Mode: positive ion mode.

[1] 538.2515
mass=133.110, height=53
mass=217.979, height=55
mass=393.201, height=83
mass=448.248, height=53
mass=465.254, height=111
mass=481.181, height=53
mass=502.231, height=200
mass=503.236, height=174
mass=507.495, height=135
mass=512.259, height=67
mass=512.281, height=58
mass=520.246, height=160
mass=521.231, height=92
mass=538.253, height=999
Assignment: Losses from the precursor: 2 H2O to 502.231. Elutes at 6.4 min.

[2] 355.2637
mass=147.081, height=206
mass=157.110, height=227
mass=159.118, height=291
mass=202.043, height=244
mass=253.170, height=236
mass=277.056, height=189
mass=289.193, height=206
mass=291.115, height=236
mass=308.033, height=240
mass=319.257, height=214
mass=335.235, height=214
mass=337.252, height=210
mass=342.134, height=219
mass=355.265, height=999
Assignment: Best ion formula, uncertain: C24H35O2+. May be an in-source fragment. Much of the strong signal is not assigned to this ion. Elutes at 6.4 min.

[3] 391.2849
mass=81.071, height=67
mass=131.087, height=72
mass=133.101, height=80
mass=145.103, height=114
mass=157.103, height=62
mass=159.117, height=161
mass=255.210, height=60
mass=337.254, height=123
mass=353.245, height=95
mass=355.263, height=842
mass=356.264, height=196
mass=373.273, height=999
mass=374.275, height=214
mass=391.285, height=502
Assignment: The ion is C24H39O4+. A better scan would help confirm this. Elutes at 6.4 min.

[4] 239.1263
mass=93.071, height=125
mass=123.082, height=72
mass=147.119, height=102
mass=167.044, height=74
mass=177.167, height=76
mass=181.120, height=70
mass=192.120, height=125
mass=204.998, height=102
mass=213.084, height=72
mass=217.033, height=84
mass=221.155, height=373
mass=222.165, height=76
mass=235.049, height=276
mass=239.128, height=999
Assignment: Best ion formula, uncertain: C11H20NaO4+. This ion alone may not settle the call. Elutes at 6.4 min.

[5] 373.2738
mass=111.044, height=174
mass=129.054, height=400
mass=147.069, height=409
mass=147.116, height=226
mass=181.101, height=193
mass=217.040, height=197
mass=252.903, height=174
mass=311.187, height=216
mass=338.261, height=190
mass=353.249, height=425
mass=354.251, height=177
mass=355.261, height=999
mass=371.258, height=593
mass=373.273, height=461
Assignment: Best ion formula, uncertain: C24H37O3+. Much of the strong signal is not assigned to this ion. Elutes at 6.5 min.

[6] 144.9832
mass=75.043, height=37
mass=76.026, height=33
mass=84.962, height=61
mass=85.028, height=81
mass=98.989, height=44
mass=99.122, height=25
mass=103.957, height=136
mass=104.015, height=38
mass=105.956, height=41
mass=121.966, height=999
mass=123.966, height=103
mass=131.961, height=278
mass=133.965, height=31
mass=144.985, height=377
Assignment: Probably not a sample metabolite as such: chromium adduct ion, CrC2H7NO3+. A better scan would help confirm this. (p = 0.84). Elutes at 6.5 min.

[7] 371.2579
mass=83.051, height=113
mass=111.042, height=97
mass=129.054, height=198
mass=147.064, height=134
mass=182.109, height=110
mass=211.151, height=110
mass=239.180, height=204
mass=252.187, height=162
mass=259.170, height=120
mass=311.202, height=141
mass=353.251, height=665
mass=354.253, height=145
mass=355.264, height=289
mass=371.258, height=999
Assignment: Best ion formula, uncertain: C24H35O3+. Elutes at 6.5 min.

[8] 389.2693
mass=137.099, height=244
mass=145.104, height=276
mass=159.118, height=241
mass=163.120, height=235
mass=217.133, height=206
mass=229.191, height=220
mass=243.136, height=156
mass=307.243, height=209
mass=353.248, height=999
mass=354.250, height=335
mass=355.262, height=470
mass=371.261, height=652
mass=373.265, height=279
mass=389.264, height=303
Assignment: The ion is C24H37O4+. Much of the strong signal is not assigned to this ion. Elutes at 6.5 min.

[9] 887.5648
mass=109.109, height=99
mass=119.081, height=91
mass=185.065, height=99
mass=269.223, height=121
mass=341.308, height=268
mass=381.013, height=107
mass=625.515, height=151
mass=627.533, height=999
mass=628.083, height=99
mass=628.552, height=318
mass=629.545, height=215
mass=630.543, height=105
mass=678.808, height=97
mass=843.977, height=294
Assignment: Best ion formula, uncertain: C47H84O13P+. Elutes at 6.5 min.

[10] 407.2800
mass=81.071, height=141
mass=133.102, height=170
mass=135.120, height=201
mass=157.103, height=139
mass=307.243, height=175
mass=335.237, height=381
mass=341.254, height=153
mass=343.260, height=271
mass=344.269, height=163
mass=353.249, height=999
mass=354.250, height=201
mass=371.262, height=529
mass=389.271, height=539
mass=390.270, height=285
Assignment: Likely formula C24H38O5 ([M+H]+, ion C24H39O5+). Elutes at 6.5 min.

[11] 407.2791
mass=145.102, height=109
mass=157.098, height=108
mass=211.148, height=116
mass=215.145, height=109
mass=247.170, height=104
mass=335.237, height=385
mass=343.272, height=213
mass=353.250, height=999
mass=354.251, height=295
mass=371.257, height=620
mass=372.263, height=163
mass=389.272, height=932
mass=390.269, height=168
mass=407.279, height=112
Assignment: The ion is C24H39O5+. A better scan would help confirm this. Elutes at 6.5 min.

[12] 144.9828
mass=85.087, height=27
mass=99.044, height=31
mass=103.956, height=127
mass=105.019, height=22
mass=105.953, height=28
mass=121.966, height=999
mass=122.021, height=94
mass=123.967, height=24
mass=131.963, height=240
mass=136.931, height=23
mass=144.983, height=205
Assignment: Probably not a sample metabolite as such: chromium adduct ion, CrC2H7NO3+. A better scan would help confirm this. (p = 0.84). Elutes at 6.5 min.

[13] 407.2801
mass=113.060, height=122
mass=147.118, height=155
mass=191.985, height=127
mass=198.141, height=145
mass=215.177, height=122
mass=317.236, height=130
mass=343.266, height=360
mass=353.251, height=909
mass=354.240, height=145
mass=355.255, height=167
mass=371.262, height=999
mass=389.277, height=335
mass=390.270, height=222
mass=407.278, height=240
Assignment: Best ion formula, uncertain: C24H39O5+. Elutes at 6.5 min.

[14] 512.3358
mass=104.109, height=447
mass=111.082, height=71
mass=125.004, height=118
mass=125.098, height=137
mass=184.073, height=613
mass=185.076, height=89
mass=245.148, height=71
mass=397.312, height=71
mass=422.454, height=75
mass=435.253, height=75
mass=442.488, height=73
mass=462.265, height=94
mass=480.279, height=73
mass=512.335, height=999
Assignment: The ion is C24H51NO8P+. A better scan would help confirm this. Elutes at 6.5 min.

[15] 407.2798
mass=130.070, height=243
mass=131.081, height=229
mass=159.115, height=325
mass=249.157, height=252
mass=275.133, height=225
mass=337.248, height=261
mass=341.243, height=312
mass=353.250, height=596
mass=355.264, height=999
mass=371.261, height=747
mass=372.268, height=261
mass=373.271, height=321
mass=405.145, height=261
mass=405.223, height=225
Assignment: The ion is C24H39O5+. Much of the strong signal is not assigned to this ion. Elutes at 6.6 min.

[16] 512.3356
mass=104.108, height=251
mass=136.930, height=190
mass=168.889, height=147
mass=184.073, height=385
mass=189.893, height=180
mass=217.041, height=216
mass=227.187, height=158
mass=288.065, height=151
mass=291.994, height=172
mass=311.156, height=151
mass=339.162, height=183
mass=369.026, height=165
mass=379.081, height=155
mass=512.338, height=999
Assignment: The ion is C24H51NO8P+. A better scan would help confirm this. Elutes at 6.6 min.

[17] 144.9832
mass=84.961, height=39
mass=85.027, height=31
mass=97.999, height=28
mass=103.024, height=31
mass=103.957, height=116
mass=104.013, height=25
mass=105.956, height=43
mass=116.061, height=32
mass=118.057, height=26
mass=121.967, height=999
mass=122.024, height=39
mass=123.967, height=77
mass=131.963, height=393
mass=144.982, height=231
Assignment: Probably not a sample metabolite as such: chromium adduct ion, CrC2H7NO3+. A better scan would help confirm this. (p = 0.84). Elutes at 6.6 min.

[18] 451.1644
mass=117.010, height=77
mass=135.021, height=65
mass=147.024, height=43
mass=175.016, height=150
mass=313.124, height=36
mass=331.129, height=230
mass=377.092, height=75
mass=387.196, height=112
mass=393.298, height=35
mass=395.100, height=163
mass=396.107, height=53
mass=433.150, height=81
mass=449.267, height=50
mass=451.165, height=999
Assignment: Tentative formulas, best first: C21H28N2O7P+, score 0.12. Elutes at 6.6 min.

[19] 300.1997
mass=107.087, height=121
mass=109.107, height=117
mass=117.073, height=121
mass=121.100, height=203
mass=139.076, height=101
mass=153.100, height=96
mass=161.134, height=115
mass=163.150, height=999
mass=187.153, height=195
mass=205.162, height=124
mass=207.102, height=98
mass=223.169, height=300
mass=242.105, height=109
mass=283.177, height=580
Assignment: The ion is C16H30NO2S+. A better scan would help confirm this. Elutes at 6.6 min.

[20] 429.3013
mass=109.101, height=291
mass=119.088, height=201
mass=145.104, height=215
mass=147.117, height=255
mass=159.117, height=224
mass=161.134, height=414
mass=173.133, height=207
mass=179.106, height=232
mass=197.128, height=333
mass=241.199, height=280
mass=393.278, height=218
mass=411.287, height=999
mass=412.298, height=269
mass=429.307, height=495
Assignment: Best ion formula, uncertain: C27H41O4+. Elutes at 6.6 min.

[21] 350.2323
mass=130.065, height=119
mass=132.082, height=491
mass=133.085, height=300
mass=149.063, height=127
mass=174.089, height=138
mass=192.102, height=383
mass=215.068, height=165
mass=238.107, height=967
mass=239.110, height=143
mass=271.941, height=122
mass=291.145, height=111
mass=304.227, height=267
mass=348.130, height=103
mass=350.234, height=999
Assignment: The ion is C20H32NO4+. Elutes at 6.6 min.

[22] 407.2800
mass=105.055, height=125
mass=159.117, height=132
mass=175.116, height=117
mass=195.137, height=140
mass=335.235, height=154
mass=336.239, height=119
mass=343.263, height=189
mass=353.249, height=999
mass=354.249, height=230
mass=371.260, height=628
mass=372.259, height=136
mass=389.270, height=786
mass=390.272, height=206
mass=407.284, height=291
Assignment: The ion is C24H39O5+. A better scan would help confirm this. (p = 0.95). Elutes at 6.6 min.
Assigned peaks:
- 105.055 = C4H9O3+
- 159.117 = C12H15+
- 353.249 = C24H33O2+ loss of 3 H2O
- 371.260 = C24H35O3+ loss of 2 H2O
- 389.270 = C24H37O4+ loss of H2O
- 407.284 = precursor

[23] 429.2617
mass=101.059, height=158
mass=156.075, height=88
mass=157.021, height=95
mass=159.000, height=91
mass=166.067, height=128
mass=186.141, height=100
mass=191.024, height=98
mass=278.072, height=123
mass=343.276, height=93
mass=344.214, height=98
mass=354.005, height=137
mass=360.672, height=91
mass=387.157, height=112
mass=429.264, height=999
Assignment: The ion is C24H38NaO5+. This ion alone may not settle the call. Elutes at 6.6 min.

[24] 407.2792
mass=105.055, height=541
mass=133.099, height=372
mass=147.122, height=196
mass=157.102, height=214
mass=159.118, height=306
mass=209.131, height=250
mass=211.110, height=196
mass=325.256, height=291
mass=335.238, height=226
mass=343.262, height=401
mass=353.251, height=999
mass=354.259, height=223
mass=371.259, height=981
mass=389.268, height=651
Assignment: Likely formula C24H38O5 ([M+H]+, ion C24H39O5+). Elutes at 6.7 min.

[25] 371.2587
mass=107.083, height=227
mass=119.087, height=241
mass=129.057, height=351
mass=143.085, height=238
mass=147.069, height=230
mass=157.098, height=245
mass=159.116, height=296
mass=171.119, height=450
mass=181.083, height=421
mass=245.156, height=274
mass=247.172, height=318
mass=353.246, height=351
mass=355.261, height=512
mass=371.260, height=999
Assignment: Best ion formula, uncertain: C24H35O3+. A better scan would help confirm this. Much of the strong signal is not assigned to this ion. Elutes at 6.7 min.

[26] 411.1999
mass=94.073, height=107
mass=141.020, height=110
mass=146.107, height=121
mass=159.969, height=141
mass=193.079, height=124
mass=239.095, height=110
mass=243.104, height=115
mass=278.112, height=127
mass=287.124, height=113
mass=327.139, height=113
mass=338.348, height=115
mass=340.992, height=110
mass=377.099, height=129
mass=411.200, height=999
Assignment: Best ion formula, uncertain: C19H32NaO8+. This ion alone may not settle the call. Elutes at 6.8 min.

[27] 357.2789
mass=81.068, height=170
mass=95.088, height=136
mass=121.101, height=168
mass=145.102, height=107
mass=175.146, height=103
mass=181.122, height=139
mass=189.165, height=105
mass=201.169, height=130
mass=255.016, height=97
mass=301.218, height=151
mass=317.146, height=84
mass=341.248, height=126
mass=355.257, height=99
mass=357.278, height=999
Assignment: Best ion formula, uncertain: C24H37O2+. Elutes at 6.9 min.

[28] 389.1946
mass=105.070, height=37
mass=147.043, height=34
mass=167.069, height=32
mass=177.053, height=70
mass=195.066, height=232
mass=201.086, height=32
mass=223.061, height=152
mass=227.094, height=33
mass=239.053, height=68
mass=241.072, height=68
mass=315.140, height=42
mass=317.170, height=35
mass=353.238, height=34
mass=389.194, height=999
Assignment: Small ions: 105.070 C8H9+. Elutes at 6.9 min.

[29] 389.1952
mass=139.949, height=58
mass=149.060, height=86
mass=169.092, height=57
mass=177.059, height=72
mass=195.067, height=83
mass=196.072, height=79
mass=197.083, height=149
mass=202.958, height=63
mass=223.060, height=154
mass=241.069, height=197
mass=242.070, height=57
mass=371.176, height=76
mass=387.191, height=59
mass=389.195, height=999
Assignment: Best ion formula, uncertain: C22H29O6+. A better scan would help confirm this. Elutes at 6.9 min.

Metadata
Organism or sample type: Mus musculus
Acquired on: maXis 4G
Preparation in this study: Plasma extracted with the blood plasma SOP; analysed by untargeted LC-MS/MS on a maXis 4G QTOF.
Group: specific-pathogen-free mouse
Title: Nobel twin study blood plasma
Tags: blood, serum, twins, NAFLD, Cirrhosis
